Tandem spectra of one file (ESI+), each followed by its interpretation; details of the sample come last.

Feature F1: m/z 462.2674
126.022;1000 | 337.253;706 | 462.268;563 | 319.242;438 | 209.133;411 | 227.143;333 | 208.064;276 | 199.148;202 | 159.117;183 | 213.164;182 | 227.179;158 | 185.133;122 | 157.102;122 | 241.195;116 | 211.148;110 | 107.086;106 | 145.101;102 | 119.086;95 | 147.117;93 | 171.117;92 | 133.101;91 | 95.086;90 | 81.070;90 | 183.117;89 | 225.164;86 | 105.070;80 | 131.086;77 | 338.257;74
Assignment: Ion formula probably C26H40NO4S+. Eluted at 256 s.
Assigned peaks: 462.268 precursor | 337.253 C24H33O+ | 319.242 C24H31+ | 241.195 C18H25+ | 227.179 C17H23+ | 227.143 C16H19O+ | 225.164 C17H21+ | 213.164 C16H21+ | 211.148 C16H19+ | 209.133 C16H17+ | 208.064 C7H14NO4S+ | 199.148 C15H19+ | 185.133 C14H17+ | 183.117 C14H15+ | 171.117 C13H15+ | 159.117 C12H15+ | 157.102 C12H13+ | 147.117 C11H15+ | 145.101 C11H13+ | 133.101 C10H13+ | 131.086 C10H11+ | 126.022 C2H8NO3S+ | 119.086 C9H11+ | 107.086 C8H11+ | 105.070 C8H9+ | 95.086 C7H11+ | 81.070 C6H9+

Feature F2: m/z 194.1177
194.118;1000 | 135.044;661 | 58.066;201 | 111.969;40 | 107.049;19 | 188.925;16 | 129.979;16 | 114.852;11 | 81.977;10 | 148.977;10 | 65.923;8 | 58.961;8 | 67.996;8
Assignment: [M]+ of C11H16NO2; best candidate, uncertain: (4-carboxyphenyl)methyl-trimethylazanium, C[N+](C)(C)Cc1ccc(C(=O)O)cc1. Eluted at 257 s.
Chance of each structure for C11H16NO2 [M]+: (4-carboxyphenyl)methyl-trimethylazanium, C[N+](C)(C)Cc1ccc(C(=O)O)cc1: 0.58 | (3-carboxyphenyl)methyl-trimethylazanium, C[N+](C)(C)Cc1cccc(C(=O)O)c1: 0.06 | something else: 0.36
Assigned peaks: 194.118 precursor | 135.044 C8H7O2+ (loss of C3H9N) | 58.066 C3H8N+

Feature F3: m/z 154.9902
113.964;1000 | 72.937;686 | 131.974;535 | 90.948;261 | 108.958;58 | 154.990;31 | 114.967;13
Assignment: Likely inorganic or metal-containing ion. Eluted at 257 s.

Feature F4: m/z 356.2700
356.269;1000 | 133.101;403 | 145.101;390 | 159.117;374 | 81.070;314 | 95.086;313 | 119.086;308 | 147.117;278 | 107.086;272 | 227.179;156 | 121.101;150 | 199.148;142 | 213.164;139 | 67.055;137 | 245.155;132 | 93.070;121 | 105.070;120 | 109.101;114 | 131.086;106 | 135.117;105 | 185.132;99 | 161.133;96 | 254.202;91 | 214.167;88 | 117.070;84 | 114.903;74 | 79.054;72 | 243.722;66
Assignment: Fragments with one fitting formula: 161.133 C12H17+, 159.117 C12H15+, 147.117 C11H15+, 145.101 C11H13+, 135.117 C10H15+, 133.101 C10H13+, 131.086 C10H11+, 121.101 C9H13+, 119.086 C9H11+, 117.070 C9H9+, 109.101 C8H13+, 107.086 C8H11+, 105.070 C8H9+, 95.086 C7H11+, 93.070 C7H9+, 81.070 C6H9+, 79.054 C6H7+, 67.055 C5H7+. Ranked ion formulas (unconfirmed): C22H34N3O+ (score 0.39, explains 96%). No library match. Eluted at 261 s.

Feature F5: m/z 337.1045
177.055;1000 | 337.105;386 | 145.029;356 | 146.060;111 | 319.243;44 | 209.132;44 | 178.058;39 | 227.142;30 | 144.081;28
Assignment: Likely p-Hydroxyphenethyl trans-ferulate, COc1cc(C=CC(=O)OCCc2ccc(O)cc2)ccc1O or a close isomer (C18H18O5, [M+Na]+). Eluted at 263 s.
Chance of each structure for C18H18O5 [M+Na]+: p-Hydroxyphenethyl trans-ferulate, COc1cc(C=CC(=O)OCCc2ccc(O)cc2)ccc1O: 0.16 | something else: 0.84
Assigned peaks: 337.105 precursor | 209.132 C16H17+ | 177.055 C10H9O3+ | 145.029 C9H5O2+

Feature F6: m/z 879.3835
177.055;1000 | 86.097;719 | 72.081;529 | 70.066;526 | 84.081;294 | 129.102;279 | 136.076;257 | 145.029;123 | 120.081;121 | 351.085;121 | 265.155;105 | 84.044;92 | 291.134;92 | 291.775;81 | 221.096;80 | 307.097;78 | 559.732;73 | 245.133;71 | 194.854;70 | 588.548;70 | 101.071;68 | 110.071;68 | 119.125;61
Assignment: C48H55N4O12+; most likely C48H54N4O12 as [M+H]+. No structure assigned. A better scan would help confirm this. Eluted at 263 s.
Assigned peaks: 291.134 C15H19N2O4+ | 265.155 C14H21N2O3+ | 245.133 C19H17+ | 221.096 C16H13O+ | 177.055 C10H9O3+ | 145.029 C9H5O2+ | 136.076 C8H10NO+ | 129.102 C6H13N2O+ | 120.081 C8H10N+ | 110.071 C5H8N3+ | 101.071 C4H9N2O+ | 86.097 C5H12N+ | 84.081 C5H10N+ | 84.044 C4H6NO+ | 72.081 C4H10N+ | 70.066 C4H8N+

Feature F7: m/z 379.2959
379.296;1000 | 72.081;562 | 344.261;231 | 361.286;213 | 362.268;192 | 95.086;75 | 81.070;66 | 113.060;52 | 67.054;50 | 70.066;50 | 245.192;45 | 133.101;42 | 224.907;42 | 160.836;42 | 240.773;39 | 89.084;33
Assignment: C22H39N2O3+; most likely C22H38N2O3 as [M+H]+. No structure assigned. Eluted at 264 s.
Assigned peaks: 379.296 precursor | 362.268 C22H36NO3+ (loss of NH3) | 361.286 C22H37N2O2+ (loss of H2O) | 133.101 C10H13+ | 113.060 C6H9O2+ | 95.086 C7H11+ | 81.070 C6H9+ | 72.081 C4H10N+ | 70.066 C4H8N+ | 67.054 C5H7+

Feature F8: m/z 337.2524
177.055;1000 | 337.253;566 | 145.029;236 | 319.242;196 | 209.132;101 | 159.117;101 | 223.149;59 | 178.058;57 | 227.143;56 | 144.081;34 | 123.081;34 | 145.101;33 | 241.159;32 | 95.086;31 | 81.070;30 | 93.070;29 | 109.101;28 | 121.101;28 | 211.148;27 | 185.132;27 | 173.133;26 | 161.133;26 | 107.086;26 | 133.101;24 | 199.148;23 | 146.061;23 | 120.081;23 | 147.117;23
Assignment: Likely calcium adduct ion: CaC18H37N2O+. Eluted at 266 s.

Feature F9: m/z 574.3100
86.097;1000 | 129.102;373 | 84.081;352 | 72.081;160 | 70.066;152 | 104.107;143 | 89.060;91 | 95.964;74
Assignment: A weak lead: LPC 18:2;O2, C26H50NO9P, [M+Na]+. A better scan would help confirm this. Eluted at 267 s.
Assigned peaks: 104.107 C5H14NO+ | 89.060 C4H9O2+ | 86.097 C5H12N+ | 84.081 C5H10N+ | 72.081 C4H10N+ | 70.066 C4H8N+

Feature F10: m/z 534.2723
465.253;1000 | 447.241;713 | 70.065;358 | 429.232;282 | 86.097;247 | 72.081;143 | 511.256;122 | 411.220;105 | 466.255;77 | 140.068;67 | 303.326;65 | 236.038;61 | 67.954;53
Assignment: Ranked ion formulas (unconfirmed): C25H44NO9S+ (score 0.87, explains 81%). Under C25H44NO9S+: main product ions: 465.253 C22H41O8S+, 447.241 C22H39O7S+, 429.232 C22H37O6S+, 411.220 C22H35O5S+, 236.038 C11H10NO3S+. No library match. Eluted at 268 s.

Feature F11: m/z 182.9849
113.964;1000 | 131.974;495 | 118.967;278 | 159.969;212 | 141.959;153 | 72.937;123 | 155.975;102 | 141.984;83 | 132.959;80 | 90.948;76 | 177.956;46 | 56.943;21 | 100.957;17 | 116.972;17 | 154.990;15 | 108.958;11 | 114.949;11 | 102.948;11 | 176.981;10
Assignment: Likely inorganic or metal-containing ion. Eluted at 282 s.

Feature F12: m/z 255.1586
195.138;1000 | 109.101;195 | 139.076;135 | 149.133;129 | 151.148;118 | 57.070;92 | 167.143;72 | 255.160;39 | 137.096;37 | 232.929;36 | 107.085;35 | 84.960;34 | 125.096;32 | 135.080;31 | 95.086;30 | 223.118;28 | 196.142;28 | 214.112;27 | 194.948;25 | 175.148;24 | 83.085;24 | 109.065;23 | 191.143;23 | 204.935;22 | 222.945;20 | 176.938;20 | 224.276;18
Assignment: C14H23O4+; most likely C14H22O4 as [M+H]+. No structure assigned. Eluted at 284 s.
Assigned peaks: 255.160 precursor | 195.138 C12H19O2+ (loss of C2H4O2) | 167.143 C11H19O+ (loss of C3H4O3) | 151.148 C11H19+ | 149.133 C11H17+ | 139.076 C8H11O2+ | 109.101 C8H13+ | 57.070 C4H9+

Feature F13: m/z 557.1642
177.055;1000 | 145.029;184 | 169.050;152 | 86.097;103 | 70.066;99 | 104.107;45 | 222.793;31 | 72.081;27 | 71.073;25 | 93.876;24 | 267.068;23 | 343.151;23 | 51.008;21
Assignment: Fragments with one fitting formula: 86.097 C5H12N+, 70.066 C4H8N+. No formula scored well. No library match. Eluted at 284 s.

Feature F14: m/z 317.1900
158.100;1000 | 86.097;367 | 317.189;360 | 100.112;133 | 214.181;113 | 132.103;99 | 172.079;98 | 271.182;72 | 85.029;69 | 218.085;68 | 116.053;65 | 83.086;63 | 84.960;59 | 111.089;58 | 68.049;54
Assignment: C15H29N2O3S+; most likely C15H28N2O3S as [M+H]+. No structure assigned. Class: Carboxylic acids and derivatives. Eluted at 286 s.
Assigned peaks: 317.189 precursor | 218.085 C9H16NO3S+ (loss of C6H13N) | 214.181 C12H24NO2+ | 172.079 C8H14NOS+ | 158.100 C8H16NS+ | 132.103 C6H14NO2+ | 116.053 C5H10NS+ | 100.112 C6H14N+ | 86.097 C5H12N+ | 85.029 C4H5O2+ | 83.086 C6H11+ | 68.049 C4H6N+

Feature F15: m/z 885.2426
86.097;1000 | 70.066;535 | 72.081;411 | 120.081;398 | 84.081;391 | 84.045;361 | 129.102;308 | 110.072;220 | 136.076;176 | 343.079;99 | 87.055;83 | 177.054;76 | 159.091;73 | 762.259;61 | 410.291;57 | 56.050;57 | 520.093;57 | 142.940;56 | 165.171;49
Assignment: Fragments with one fitting formula: 159.091 C10H11N2+, 136.076 C8H10NO+, 129.102 C6H13N2O+, 120.081 C8H10N+, 110.072 C5H8N3+, 87.055 C3H7N2O+, 86.097 C5H12N+, 84.081 C5H10N+, 84.045 C4H6NO+, 72.081 C4H10N+, 70.066 C4H8N+, 56.050 C3H6N+. Possible markers: 136.076 (tyrosine immonium), 120.081 (phenylalanine immonium), 110.072 (histidine immonium). No formula scored well. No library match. Eluted at 287 s.

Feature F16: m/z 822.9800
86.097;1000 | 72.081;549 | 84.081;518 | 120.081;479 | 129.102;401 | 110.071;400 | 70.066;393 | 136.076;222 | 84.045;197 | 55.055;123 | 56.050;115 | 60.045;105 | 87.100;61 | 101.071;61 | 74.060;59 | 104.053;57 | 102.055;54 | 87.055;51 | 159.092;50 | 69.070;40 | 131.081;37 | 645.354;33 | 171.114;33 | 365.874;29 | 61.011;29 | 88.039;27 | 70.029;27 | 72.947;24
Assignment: Fragments with one fitting formula: 136.076 C8H10NO+, 129.102 C6H13N2O+, 120.081 C8H10N+, 110.071 C5H8N3+, 102.055 C4H8NO2+, 101.071 C4H9N2O+, 87.055 C3H7N2O+, 86.097 C5H12N+, 84.081 C5H10N+, 84.045 C4H6NO+, 74.060 C3H8NO+, 72.081 C4H10N+, 70.066 C4H8N+, 60.045 C2H6NO+, 56.050 C3H6N+, 55.055 C4H7+. Possible markers: 136.076 (tyrosine immonium), 120.081 (phenylalanine immonium), 110.071 (histidine immonium). No formula scored well. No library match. Eluted at 289 s.

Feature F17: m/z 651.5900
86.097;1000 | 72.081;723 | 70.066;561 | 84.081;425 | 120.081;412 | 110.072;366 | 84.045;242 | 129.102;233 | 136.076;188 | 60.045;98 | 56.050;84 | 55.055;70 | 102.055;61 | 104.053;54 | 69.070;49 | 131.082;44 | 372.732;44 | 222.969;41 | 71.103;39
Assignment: Fragments with one fitting formula: 136.076 C8H10NO+, 129.102 C6H13N2O+, 120.081 C8H10N+, 102.055 C4H8NO2+, 86.097 C5H12N+, 84.081 C5H10N+, 84.045 C4H6NO+, 72.081 C4H10N+, 70.066 C4H8N+, 60.045 C2H6NO+, 56.050 C3H6N+, 55.055 C4H7+. Possible markers: 136.076 (tyrosine immonium), 120.081 (phenylalanine immonium), 86.097 (leucine or isoleucine immonium). No formula scored well. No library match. Eluted at 289 s.

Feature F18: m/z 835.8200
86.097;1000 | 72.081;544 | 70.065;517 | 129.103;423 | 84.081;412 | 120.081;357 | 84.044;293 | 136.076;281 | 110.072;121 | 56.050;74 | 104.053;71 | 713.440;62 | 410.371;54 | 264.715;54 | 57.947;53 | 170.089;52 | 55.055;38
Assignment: Fragments with one fitting formula: 136.076 C8H10NO+, 129.103 C6H13N2O+, 120.081 C8H10N+, 86.097 C5H12N+, 84.081 C5H10N+, 84.044 C4H6NO+, 72.081 C4H10N+, 70.065 C4H8N+, 56.050 C3H6N+. Possible markers: 136.076 (tyrosine immonium), 120.081 (phenylalanine immonium), 86.097 (leucine or isoleucine immonium). No formula scored well. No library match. Eluted at 290 s.

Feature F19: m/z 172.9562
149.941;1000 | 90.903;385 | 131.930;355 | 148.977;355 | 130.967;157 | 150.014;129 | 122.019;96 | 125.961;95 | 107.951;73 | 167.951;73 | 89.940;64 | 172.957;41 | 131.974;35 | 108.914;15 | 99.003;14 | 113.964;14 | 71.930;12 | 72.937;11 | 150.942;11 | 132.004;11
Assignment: Likely inorganic or metal-containing ion. Eluted at 290 s.

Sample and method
Organism: Mus musculus
Mass spectrometer: Q Exactive
Extract: methanol-water (1:1)
Material: stomach
Method: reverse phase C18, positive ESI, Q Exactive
Title: ABX 3D Mouse Plates 1-16
Tags: 3DMouse
